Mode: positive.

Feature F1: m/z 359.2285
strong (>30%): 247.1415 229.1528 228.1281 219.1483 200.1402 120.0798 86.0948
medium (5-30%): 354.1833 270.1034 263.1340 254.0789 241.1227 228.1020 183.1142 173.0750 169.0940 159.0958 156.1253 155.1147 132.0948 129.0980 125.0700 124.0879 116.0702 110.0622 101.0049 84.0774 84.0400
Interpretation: Composition C16H31N4O5+; not identified further. A better scan would help confirm this. RT = 146 s

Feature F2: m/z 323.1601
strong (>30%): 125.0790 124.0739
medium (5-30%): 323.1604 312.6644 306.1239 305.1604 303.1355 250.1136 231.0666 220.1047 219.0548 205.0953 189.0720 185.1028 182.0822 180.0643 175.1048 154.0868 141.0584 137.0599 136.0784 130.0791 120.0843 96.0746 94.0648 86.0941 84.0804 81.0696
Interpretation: Ion formula probably C16H23N2O5+. A better scan would help confirm this. Some main peaks are unassigned, so the spectrum may be mixed. RT = 147 s

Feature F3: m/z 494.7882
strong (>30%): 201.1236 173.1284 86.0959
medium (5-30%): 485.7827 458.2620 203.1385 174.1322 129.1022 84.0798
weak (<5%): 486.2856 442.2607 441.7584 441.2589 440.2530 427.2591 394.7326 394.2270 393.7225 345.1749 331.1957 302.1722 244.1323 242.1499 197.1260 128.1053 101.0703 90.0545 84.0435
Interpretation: Low-mass fragments fit 173.1284 C8H17N2O2+, 129.1022 C6H13N2O+, 86.0959 C5H12N+. Possible markers: 86.0959 (leucine or isoleucine immonium). Formula: undetermined. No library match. RT = 152 s

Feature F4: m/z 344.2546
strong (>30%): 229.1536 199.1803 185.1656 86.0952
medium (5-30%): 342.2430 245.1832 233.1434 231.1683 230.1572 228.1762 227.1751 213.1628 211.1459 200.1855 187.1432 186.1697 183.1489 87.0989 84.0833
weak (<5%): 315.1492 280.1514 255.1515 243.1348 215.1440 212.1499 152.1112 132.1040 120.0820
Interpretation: Ion formula probably C17H34N3O4+. A better scan would help confirm this. (p = 0.88). RT = 152 s.
Peak assignments: 86.0952 C5H12N+ | 183.1489 C10H19N2O+ | 187.1432 C9H19N2O2+ | 199.1803 C11H23N2O+ | 213.1628 C16H21+ | 227.1751 C12H23N2O2+ | 229.1536 C11H21N2O3+
Candidates for C17H33N3O4 [M+H]+, with the chance of each: Val-Ile-Ile, CCC(C)C(NC(=O)C(NC(=O)C(N)C(C)C)C(C)CC)C(=O)O, p=0.19 | Val-Ile-Leu, CCC(C)C(NC(=O)C(N)C(C)C)C(=O)NC(CC(C)C)C(=O)O, p=0.05 | Leu-Val-Ile, CCC(C)C(NC(=O)C(NC(=O)C(N)CC(C)C)C(C)C)C(=O)O, p=0.05 | Ile-Val-Leu, CCC(C)C(N)C(=O)NC(C(=O)NC(CC(C)C)C(=O)O)C(C)C, p=0.04 | something else, p=0.67

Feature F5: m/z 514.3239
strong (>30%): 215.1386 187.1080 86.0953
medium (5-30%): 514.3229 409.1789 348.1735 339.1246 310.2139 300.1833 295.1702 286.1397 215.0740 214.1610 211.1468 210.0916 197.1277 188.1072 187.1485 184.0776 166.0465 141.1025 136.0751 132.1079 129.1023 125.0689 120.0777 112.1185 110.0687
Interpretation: Ion C24H44N5O7+, likely [M+H]+ of C24H43N5O7; structure open. A better scan would help confirm this. (p = 0.74). RT = 154 s.
Peak assignments: 86.0953 C5H12N+ | 129.1023 C6H13N2O+ | 136.0751 C8H10NO+ | 141.1025 C7H13N2O+ | 187.1080 C8H15N2O3+ | 187.1485 C14H19+ | 188.1072 C12H14NO+ | 197.1277 C10H17N2O2+ | 210.0916 C14H12NO+ | 211.1468 C16H19+ | 215.1386 C10H19N2O3+ | 310.2139 C18H30O4+• | 514.3229 C24H44N5O7+ precursor

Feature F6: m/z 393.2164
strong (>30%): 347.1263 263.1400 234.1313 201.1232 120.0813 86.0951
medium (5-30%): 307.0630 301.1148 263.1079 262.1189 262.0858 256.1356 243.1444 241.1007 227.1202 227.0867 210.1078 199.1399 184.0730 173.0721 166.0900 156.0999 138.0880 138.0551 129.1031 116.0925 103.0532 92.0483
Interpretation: Low-mass fragments fit 138.0551 C7H8NO2+. Formula: undetermined. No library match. RT = 154 s

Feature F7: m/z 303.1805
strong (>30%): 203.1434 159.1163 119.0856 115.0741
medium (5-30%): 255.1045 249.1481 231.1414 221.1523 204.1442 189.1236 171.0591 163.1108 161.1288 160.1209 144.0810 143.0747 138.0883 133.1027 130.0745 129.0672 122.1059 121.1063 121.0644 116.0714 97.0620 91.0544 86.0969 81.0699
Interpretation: Precursor loses 3 H2O to 249.1481. Low-mass fragments fit 91.0544 C7H7+, 81.0699 C6H9+. Formula: undetermined. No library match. RT = 155 s

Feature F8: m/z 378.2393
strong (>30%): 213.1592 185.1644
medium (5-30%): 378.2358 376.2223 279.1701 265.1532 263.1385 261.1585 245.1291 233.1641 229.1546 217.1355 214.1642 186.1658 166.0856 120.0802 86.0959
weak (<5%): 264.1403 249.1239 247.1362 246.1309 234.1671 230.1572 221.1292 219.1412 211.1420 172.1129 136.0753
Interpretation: Tentatively Val-Leu-Phe, CC(C)CC(NC(=O)C(N)C(C)C)C(=O)NC(Cc1ccccc1)C(=O)O or a related isomer (C20H31N3O4, [M+H]+). Class: Polypeptides. (p = 0.51). RT = 157 s.
Peak assignments: 86.0959 C5H12N+ | 120.0802 C8H10N+ | 166.0856 C9H12NO2+ | 185.1644 C10H21N2O+ | 213.1592 C11H21N2O2+ | 229.1546 C11H21N2O3+ | 233.1641 C14H21N2O+ | 261.1585 C15H21N2O2+ | 263.1385 C14H19N2O3+ | 265.1532 C14H21N2O3+ | 279.1701 C15H23N2O3+ | 378.2358 C20H32N3O4+ precursor
Candidates for C20H31N3O4 [M+H]+, with the chance of each: Leu-Val-Phe, CC(C)CC(N)C(=O)NC(C(=O)NC(Cc1ccccc1)C(=O)O)C(C)C, p=0.15 | Ile-Val-Phe, CCC(C)C(N)C(=O)NC(C(=O)NC(Cc1ccccc1)C(=O)O)C(C)C, p=0.08 | Val-Ile-Phe, CCC(C)C(NC(=O)C(N)C(C)C)C(=O)NC(Cc1ccccc1)C(=O)O, p=0.05 | Val-Leu-Phe, CC(C)CC(NC(=O)C(N)C(C)C)C(=O)NC(Cc1ccccc1)C(=O)O, p=0.04 | something else, p=0.68

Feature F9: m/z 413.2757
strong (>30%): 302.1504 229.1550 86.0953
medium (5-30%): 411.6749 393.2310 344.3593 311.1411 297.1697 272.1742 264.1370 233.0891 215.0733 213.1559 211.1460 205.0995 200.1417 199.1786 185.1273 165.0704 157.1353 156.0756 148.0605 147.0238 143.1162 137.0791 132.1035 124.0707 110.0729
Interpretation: Ion formula probably C20H37N4O5+. RT = 157 s

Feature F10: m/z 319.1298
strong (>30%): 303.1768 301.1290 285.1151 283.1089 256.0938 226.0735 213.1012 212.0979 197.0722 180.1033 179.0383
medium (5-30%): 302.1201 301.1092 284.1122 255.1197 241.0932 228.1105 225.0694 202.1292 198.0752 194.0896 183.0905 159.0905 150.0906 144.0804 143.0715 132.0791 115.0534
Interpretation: Ion formula probably C19H20NaO3+. Another ion of the same compound would help confirm this. Some main peaks are unassigned, so the spectrum may be mixed. RT = 158 s

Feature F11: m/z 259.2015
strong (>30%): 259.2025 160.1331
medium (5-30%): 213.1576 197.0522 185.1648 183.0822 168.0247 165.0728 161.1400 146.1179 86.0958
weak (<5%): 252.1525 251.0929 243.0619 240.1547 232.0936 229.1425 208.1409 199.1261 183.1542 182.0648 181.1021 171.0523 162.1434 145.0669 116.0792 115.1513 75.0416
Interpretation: Ion C13H27N2O3+, likely [M+H]+ of C13H26N2O3; structure open. A better scan would help confirm this. (p = 0.79). RT = 160 s.
Peak assignments: 86.0958 C5H12N+ | 146.1179 C7H16NO2+ | 160.1331 C8H18NO2+ | 185.1648 C10H21N2O+ | 259.2025 C13H27N2O3+ precursor
Candidates for C13H26N2O3 [M+H]+, with the chance of each: Leu-leu-ome, COC(=O)C(CC(C)C)NC(=O)C(N)CC(C)C, p=0.12 | CCC(C)C(NC(=O)C(N)CC(C)C)C(=O)OC (in silico), p=0.08 | something else, p=0.80

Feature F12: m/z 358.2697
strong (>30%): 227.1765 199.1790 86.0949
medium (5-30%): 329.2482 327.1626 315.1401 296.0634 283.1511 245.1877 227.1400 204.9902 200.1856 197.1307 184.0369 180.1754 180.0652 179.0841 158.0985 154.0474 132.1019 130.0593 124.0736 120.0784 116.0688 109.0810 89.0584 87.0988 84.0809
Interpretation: Ion formula probably C18H36N3O4+. A better scan would help confirm this. RT = 161 s

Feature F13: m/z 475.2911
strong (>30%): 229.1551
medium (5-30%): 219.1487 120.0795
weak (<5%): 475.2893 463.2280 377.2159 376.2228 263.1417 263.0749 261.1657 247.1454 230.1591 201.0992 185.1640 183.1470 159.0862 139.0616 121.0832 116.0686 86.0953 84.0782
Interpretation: Ion formula probably C25H39N4O5+. A better scan would help confirm this. RT = 162 s

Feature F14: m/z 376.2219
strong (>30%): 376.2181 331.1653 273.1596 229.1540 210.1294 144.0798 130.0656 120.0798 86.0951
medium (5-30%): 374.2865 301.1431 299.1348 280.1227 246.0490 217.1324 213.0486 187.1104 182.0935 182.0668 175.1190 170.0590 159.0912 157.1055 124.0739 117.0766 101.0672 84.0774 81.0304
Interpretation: Ion formula probably C20H30N3O4+. A better scan would help confirm this. (p = 0.73). RT = 162 s.
Peak assignments: 86.0951 C5H12N+ | 120.0798 C8H10N+ | 130.0656 C9H8N+ | 144.0798 C10H10N+ | 159.0912 C10H11N2+ | 170.0590 C11H8NO+ | 182.0935 C10H14O3+• | 187.1104 C13H15O+ | 217.1324 C13H17N2O+ | 229.1540 C11H21N2O3+ | 273.1596 C16H21N2O2+ | 301.1431 C18H21O4+ | 331.1653 C18H23N2O4+ | 376.2181 C20H30N3O4+ precursor
Candidates for C20H29N3O4 [M+H]+, with the chance of each: Phe-Pro-Ile, CCC(C)C(NC(=O)C1CCCN1C(=O)C(N)Cc1ccccc1)C(=O)O, p=0.14 | CC(C)C(NC(=O)C1CCN(C(=O)C(N)Cc2ccccc2)CC1)C(=O)O, p=0.09 | something else, p=0.77

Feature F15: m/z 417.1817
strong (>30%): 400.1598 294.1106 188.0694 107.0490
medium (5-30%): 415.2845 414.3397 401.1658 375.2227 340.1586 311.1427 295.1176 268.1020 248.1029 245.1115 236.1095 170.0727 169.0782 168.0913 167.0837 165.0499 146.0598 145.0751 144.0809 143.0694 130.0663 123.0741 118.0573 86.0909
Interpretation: Ion C25H25N2O4+, likely [M+H]+ of C25H24N2O4; structure open. A better scan would help confirm this. (p = 0.85). RT = 166 s.
Peak assignments: 107.0490 C7H7O+ | 143.0694 C7H11O3+ | 144.0809 C10H10N+ | 145.0751 C9H9N2+ | 146.0598 C9H8NO+ | 170.0727 C12H10O+• | 188.0694 C11H10NO2+ | 294.1106 C18H16NO3+ | 311.1427 C23H19O+

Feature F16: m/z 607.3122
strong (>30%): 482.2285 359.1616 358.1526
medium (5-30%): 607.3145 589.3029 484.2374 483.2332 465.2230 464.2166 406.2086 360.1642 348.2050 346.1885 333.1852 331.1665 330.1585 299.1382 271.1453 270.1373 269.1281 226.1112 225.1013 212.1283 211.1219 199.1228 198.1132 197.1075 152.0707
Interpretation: Ion formula probably C33H43N4O7+. (p = 0.74). RT = 167 s.
Peak assignments: 152.0707 C8H10NO2+ | 197.1075 C13H13N2+ | 199.1228 C13H15N2+ | 211.1219 C14H15N2+ | 212.1283 C11H18NO3+ | 225.1013 C14H13N2O+ | 269.1281 C16H17N2O2+ | 299.1382 C17H19N2O3+ | 330.1585 C21H20N3O+ | 331.1665 C21H21N3O+• | 346.1885 C19H26N2O4+• | 348.2050 C22H26N3O+ | 358.1526 C22H20N3O2+ | 464.2166 C26H30N3O5+ | 607.3145 C33H43N4O7+ precursor

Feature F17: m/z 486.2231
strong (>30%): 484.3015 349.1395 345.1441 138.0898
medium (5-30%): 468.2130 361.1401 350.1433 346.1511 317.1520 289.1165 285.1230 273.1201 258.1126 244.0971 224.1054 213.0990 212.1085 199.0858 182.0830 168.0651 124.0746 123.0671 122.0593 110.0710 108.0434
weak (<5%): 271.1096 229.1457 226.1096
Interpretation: Low-mass fragments fit 168.0651 C8H10NO3+, 122.0593 C7H8NO+, 110.0710 C5H8N3+. Possible markers: 110.0710 (histidine immonium). Formula: undetermined. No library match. RT = 168 s

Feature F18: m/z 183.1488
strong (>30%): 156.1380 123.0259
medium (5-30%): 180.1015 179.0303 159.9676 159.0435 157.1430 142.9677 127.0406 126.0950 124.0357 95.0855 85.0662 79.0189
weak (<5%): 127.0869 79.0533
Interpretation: Ion C10H19N2O+, likely [M+H]+ of C10H18N2O; structure open. A better scan would help confirm this. (p = 0.92). RT = 169 s.
Peak assignments: 79.0533 C6H7+ | 95.0855 C7H11+ | 127.0869 C6H11N2O+ | 156.1380 C9H18NO+

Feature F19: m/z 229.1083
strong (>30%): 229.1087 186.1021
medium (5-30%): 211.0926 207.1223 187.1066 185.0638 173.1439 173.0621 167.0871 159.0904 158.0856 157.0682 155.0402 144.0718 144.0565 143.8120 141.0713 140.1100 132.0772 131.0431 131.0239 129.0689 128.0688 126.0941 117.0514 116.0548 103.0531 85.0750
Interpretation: Composition C12H13N4O+; not identified further. A better scan would help confirm this. RT = 169 s

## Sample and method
Species: Homo sapiens
MS platform: maXis
Extract: methanol-water (1:1)
Clinical group: healthy
Material: feces
Method: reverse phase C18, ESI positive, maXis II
Dataset: twin study
Repository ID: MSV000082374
